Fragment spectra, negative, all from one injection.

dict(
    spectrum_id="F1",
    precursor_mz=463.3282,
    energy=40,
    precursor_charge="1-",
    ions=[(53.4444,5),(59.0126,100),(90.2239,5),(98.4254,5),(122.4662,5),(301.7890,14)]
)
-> Best ion formula, uncertain: C24H47O8-. This scan alone may not settle the call. Elutes at 198 s.

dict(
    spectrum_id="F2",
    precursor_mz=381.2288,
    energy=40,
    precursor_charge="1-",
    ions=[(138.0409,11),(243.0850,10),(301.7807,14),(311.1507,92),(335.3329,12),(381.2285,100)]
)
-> Best ion formula, uncertain: C21H33O6-. This scan alone may not settle the call. Confidence 0.77. Elutes at 199 s.
Annotated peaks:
  m/z 381.2285 precursor
  m/z 311.1507 C16H23O6-

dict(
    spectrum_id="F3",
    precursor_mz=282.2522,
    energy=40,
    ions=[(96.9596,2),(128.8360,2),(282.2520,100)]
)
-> Best ion formula, uncertain: C18H33O2-. What was isolated is the M+1 isotope of that ion. Elutes at 200 s.

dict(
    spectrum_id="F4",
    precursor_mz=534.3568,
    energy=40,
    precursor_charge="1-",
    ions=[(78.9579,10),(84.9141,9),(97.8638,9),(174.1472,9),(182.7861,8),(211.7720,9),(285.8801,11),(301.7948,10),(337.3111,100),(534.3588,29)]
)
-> Best ion formula, uncertain: C27H53NO7P-. Class: Glycerophospholipids. This scan alone may not settle the call. Confidence 0.82. Elutes at 200 s.
Annotated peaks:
  m/z 534.3588 precursor
  m/z 337.3111 C22H41O2-

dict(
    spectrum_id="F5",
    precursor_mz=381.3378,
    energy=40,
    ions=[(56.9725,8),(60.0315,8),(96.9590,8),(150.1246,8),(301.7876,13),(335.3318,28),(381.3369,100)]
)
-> Best ion formula, uncertain: C24H45O3-. Elutes at 201 s.

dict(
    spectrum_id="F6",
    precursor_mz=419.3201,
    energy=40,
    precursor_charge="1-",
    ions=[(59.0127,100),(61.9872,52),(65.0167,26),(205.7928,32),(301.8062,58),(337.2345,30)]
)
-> Best ion formula, uncertain: C23H45O6-. What was isolated is the M+2 isotope of that ion. Elutes at 203 s.

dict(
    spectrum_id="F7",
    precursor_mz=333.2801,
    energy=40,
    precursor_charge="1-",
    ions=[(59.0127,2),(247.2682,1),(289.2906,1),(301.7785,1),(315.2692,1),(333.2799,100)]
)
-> Composition C22H37O2-; not identified further. Elutes at 203 s.

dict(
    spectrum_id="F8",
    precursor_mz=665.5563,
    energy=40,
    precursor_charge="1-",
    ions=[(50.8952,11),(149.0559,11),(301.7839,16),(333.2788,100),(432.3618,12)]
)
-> Reads as inorganic or metal-containing ion. This scan alone may not settle the call. Confidence 0.78. Elutes at 204 s.

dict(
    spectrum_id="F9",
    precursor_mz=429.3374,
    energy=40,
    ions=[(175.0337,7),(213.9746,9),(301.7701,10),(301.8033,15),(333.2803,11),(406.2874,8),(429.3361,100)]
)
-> Best ion formula, uncertain: C28H45O3-. This scan alone may not settle the call. Elutes at 204 s.

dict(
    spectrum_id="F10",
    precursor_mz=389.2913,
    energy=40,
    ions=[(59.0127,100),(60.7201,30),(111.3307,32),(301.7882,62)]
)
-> Best ion formula, uncertain: C21H41O6-. Another ion of the same compound would help confirm this. Some main peaks are unassigned, so the spectrum may be mixed. Elutes at 204 s.

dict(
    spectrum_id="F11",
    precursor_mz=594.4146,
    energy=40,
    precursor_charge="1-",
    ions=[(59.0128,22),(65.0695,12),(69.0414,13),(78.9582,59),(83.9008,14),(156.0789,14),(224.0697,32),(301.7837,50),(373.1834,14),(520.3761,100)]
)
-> Best ion formula, uncertain: C30H61NO8P-. Confidence 0.61. Elutes at 204 s.
Structure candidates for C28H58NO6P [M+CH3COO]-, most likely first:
  CCCCCCCCCCCCC=CCCCCCOCC(COP(=O)([O-])OCC[N+](C)(C)C)OC 0.07
  not listed 0.93
Annotated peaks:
  m/z 520.3761 C27H55NO6P-
  m/z 224.0697 C7H15NO5P-
  m/z 156.0789 C4H15NO3P-
  m/z 78.9582 O3P-

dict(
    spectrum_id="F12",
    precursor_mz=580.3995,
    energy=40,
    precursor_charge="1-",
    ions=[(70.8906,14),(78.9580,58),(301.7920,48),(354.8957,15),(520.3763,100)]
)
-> Probably LPC O-20:1, C28H58NO6P, as [M+HCOO]-. Elutes at 205 s.

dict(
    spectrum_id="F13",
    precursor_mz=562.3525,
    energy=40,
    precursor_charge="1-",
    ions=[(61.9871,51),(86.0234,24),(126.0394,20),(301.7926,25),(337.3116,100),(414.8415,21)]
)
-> Best ion formula, uncertain: C28H53NO8P-. Another ion of the same compound would help confirm this. Elutes at 205 s.

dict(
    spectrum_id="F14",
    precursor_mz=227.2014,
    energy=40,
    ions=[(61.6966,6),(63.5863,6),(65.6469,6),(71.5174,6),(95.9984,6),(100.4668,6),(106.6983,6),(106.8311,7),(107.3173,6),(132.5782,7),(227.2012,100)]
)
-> Composition C14H27O2-; not identified further. May be an in-source fragment. Elutes at 206 s.

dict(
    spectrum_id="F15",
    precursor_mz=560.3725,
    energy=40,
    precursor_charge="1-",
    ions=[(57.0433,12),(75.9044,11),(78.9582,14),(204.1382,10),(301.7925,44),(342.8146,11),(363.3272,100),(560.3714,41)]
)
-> Tentatively the lipid LPE 24:2 (C29H56NO7P, [M-H]-). Confidence 0.64. Elutes at 207 s.
Annotated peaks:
  m/z 560.3714 precursor
  m/z 363.3272 C24H43O2-
  m/z 204.1382 C13H18NO-
  m/z 78.9582 O3P-

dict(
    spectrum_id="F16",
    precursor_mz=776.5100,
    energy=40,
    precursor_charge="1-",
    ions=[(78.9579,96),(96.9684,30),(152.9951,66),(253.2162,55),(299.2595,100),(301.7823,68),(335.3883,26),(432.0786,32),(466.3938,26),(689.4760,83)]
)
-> Ion C40H75NO11P-, likely [M-H]- of C40H76NO11P; structure open. Class: Glycerophospholipids. Confidence 0.90. Elutes at 207 s.
Annotated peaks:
  m/z 689.4760 C37H70O9P-
  m/z 299.2595 C18H35O3-
  m/z 253.2162 C16H29O2-
  m/z 152.9951 C3H6O5P-

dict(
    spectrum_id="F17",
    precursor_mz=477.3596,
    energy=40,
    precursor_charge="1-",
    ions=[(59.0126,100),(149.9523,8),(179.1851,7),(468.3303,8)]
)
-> Best ion formula, uncertain: C29H49O5-. Elutes at 208 s.

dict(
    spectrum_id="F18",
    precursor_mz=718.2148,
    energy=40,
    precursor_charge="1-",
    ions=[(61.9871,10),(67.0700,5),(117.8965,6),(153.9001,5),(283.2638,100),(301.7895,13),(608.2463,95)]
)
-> Candidate ion formulas, none certain: C29H40N3O16S-, score 0.54. The first would be C29H41N3O16S as [M-H]-. Elutes at 208 s.

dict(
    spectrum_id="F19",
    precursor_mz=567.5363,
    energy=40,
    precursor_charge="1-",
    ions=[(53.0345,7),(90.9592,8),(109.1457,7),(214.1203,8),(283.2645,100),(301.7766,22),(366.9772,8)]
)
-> Best ion formula, uncertain: C36H71O4-. Confidence 0.82. Elutes at 209 s.
Annotated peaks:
  m/z 283.2645 C18H35O2-

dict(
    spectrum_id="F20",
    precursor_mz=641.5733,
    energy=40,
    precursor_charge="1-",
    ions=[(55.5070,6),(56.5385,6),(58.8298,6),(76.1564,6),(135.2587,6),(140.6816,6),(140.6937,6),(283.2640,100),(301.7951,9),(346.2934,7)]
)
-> Best ion formula, uncertain: C39H77O6-. Elutes at 209 s.
Annotated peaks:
  m/z 283.2640 C18H35O2-

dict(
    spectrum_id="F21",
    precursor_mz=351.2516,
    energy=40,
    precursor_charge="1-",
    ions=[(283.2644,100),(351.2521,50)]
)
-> Best ion formula, uncertain: C19H36NaO4-. Class: Fatty Acyls. Another ion of the same compound would help confirm this. Confidence 0.87. Elutes at 210 s.
Annotated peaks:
  m/z 351.2521 precursor
  m/z 283.2644 C18H35O2-

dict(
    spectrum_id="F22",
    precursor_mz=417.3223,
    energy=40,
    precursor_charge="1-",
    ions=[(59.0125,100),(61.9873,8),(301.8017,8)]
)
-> Best ion formula, uncertain: C23H45O6-. This scan alone may not settle the call. Elutes at 210 s.

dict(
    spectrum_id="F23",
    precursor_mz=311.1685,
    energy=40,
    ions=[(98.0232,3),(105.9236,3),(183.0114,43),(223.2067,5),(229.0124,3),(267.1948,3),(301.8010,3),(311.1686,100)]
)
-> Best ion formula, uncertain: C17H27O3S-. Confidence 0.60. Elutes at 211 s.
Structure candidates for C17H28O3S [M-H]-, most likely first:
  4-undecan-3-ylbenzenesulfonic acid, CCCCCCCCC(CC)c1ccc(S(=O)(=O)O)cc1 0.06
  C11-LAS, CCCCCCC(CCCC)c1ccc(S(=O)(=O)O)cc1 0.06
  4-undecan-2-ylbenzenesulfonic acid, CCCCCCCCCC(C)c1ccc(S(=O)(=O)O)cc1 0.06
  4-undecan-4-ylbenzenesulfonic acid, CCCCCCCC(CCC)c1ccc(S(=O)(=O)O)cc1 (in silico) 0.03
  4-undecan-6-ylbenzenesulfonic acid, CCCCCC(CCCCC)c1ccc(S(=O)(=O)O)cc1 0.03
  not listed 0.76
Annotated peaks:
  m/z 311.1686 precursor
  m/z 223.2067 C15H27O-
  m/z 183.0114 C8H7O3S-

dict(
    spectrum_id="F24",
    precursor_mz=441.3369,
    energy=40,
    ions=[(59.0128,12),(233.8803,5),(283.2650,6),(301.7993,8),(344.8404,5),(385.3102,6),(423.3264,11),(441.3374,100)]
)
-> Best ion formula, uncertain: C29H45O3-. This scan alone may not settle the call. Elutes at 211 s.

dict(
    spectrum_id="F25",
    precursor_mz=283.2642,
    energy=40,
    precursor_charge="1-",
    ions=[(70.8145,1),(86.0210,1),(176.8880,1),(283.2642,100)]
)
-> Composition C18H35O2-; not identified further. May be an in-source fragment. Elutes at 212 s.

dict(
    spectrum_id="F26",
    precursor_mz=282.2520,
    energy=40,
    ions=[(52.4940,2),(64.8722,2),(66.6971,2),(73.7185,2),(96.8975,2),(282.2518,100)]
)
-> Best ion formula, uncertain: C18H33O2-. What was isolated is the M+1 isotope of that ion. Elutes at 213 s.

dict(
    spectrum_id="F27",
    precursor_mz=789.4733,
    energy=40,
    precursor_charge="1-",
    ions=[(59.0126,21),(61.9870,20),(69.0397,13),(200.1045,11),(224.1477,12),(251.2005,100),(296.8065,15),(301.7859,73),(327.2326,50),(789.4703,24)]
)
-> Best ion formula, uncertain: C44H70O10P-. This scan alone may not settle the call. Confidence 0.77. Elutes at 214 s.
Annotated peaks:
  m/z 789.4703 precursor
  m/z 327.2326 C22H31O2-
  m/z 251.2005 C16H27O2-

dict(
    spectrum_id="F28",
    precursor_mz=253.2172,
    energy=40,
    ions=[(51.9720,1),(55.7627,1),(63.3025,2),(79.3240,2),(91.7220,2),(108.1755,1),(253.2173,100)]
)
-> Best ion formula, uncertain: C16H29O2-. This scan alone may not settle the call. Elutes at 216 s.

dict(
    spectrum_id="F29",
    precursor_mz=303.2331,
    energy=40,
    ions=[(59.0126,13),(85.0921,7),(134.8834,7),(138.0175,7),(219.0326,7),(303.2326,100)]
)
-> Best ion formula, uncertain: C20H31O2-. This scan alone may not settle the call. Elutes at 216 s.

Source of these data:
Sample origin: Homo sapiens; Rickettsia parkeri
Acquired on: Thermo Q Exactive HF hybrid Orbitrap
Material: A549 cells
Strain: A549
Treatment: Rickettsia parkeri infection
Time: 4 days
Data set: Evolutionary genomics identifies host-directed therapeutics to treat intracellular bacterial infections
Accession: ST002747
